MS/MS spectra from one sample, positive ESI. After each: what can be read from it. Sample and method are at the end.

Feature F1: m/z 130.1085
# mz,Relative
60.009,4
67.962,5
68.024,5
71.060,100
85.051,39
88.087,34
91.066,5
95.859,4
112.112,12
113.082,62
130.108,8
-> Not annotated. tR 1.0 min.

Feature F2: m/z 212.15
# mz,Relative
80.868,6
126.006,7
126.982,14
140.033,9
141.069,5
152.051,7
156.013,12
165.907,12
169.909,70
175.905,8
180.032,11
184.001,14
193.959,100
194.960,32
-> No confident match or formula. tR 1.9 min.

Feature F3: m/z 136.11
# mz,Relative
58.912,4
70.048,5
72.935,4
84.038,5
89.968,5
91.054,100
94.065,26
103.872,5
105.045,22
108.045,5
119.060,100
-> No confident match or formula. tR 2.0 min.

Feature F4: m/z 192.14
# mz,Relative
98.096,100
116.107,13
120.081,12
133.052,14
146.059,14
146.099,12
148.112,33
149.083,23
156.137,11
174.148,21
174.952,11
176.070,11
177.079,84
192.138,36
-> No annotation. tR 2.6 min.

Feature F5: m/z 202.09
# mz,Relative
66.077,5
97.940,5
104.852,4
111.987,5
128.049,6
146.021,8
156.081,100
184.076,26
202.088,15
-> Unassigned. tR 2.8 min.

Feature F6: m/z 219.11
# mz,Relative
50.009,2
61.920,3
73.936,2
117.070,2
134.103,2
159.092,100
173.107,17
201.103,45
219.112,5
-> Not annotated. tR 4.7 min.

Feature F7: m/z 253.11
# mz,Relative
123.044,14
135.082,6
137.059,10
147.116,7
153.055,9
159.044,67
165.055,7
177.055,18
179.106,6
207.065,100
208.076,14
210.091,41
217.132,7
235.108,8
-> Not annotated. tR 5.7 min.

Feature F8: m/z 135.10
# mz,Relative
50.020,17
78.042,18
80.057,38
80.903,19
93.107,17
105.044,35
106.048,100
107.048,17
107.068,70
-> No annotation. tR 5.8 min.

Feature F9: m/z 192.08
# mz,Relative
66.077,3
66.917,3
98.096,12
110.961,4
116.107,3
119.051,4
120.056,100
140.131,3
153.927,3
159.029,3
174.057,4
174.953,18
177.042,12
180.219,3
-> Not annotated. tR 5.9 min.

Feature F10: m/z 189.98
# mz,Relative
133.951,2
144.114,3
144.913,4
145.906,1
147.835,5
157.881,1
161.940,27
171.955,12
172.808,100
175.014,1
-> Likely inorganic or metal-containing ion. Estimated probability 0.65. tR 6.0 min.

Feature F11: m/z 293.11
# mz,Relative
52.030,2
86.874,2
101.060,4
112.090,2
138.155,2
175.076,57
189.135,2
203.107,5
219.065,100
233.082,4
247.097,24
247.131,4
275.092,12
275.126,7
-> Probably not a sample metabolite as such: calcium adduct ion, CaC11H25O4S+. Estimated probability 0.63. tR 6.8 min.

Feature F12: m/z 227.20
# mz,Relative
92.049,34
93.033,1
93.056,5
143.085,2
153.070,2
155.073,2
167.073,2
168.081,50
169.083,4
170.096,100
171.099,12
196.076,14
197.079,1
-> Unassigned. tR 7.7 min.

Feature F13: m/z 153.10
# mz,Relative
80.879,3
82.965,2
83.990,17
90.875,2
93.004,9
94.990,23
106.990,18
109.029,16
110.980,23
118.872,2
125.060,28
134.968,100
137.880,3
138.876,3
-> No annotation. tR 7.9 min.

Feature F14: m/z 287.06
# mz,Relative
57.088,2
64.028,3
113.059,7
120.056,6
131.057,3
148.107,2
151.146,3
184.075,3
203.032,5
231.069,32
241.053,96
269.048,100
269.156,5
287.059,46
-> Not annotated. tR 9.2 min.

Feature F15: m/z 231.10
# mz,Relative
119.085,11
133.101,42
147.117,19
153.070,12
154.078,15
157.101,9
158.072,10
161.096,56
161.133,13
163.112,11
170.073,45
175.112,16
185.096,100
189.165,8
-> No confident match or formula. tR 10.3 min.

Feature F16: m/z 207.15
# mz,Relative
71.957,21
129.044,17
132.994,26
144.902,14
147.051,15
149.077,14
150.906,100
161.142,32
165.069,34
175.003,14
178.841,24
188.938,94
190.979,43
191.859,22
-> Unassigned. tR 10.8 min.

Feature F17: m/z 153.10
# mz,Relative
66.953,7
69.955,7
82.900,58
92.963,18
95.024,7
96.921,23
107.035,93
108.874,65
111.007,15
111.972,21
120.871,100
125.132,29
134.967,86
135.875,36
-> No annotation. tR 12.6 min.

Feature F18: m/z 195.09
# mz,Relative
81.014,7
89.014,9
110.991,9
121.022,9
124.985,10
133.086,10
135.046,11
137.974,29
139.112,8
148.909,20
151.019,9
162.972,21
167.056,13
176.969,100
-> No confident match or formula. tR 13.6 min.

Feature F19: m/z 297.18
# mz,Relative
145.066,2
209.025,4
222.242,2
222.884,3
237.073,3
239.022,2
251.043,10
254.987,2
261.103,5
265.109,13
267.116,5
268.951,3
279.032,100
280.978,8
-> Likely siloxane background ion. This scan alone may not settle the call. Estimated probability 0.93. tR 13.8 min.

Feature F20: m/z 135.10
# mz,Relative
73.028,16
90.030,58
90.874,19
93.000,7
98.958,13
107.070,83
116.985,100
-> Unassigned. tR 16.7 min.

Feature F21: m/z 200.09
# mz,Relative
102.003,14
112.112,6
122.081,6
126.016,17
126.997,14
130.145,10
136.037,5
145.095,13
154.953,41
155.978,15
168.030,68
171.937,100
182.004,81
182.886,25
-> No confident match or formula. tR 18.5 min.

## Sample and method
Acquired on: LTQ Orbitrap XL
Study design: Non-target screening of polar organic contaminants in Swiss wastewater effluent using high resolution MS/MS.
Preparation in this study: LC-HRMS/MS on LTQ Orbitrap XL, positive electrospray ionization mode.
Method: positive mode, LTQ Orbitrap XL
Material: wastewater effluent
Study: Characterising Swiss Wastewater with HR-MS/MS 2014
